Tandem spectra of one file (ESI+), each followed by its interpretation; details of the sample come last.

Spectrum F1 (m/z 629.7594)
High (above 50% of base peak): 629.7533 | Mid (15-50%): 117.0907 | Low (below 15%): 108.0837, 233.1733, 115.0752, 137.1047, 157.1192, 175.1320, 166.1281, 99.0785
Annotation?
Small ions: 117.0907 C6H13O2+, 115.0752 C6H11O2+. Retention time: 508 s.

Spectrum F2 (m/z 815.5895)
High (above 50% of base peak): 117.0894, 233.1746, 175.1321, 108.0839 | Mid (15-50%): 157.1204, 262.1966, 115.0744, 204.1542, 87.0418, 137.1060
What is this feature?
Small ions: 137.1060 C8H13N2+. Retention time: 505 s.

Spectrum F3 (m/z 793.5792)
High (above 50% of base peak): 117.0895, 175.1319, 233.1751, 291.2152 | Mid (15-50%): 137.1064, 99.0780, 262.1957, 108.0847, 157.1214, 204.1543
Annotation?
Small ions: 157.1214 C9H17O2+, 137.1064 C8H13N2+. Retention time: 506 s.

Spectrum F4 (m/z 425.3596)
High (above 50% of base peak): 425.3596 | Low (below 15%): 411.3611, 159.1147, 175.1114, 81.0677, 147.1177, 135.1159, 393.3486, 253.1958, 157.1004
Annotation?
The ion is C24H50NaO4+. This ion alone may not settle the call. Retention time: 504 s.

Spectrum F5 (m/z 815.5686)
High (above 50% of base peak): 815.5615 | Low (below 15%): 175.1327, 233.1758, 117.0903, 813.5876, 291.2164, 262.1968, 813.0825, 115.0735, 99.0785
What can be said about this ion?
Small ions: 117.0903 C6H13O2+. Retention time: 507 s.

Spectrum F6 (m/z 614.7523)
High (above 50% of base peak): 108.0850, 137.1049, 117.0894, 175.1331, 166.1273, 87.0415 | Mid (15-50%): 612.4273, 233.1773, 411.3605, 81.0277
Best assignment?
No annotation. Retention time: 509 s.

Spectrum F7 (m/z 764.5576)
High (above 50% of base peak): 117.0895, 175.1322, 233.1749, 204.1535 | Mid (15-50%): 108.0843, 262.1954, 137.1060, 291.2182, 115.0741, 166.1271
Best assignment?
Tentative composition C44H79NO7P+. A better scan would help confirm this. Retention time: 501 s.

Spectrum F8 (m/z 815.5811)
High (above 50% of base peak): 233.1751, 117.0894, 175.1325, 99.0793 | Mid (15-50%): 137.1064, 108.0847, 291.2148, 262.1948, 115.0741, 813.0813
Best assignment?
Small ions: 137.1064 C8H13N2+. Retention time: 506 s.
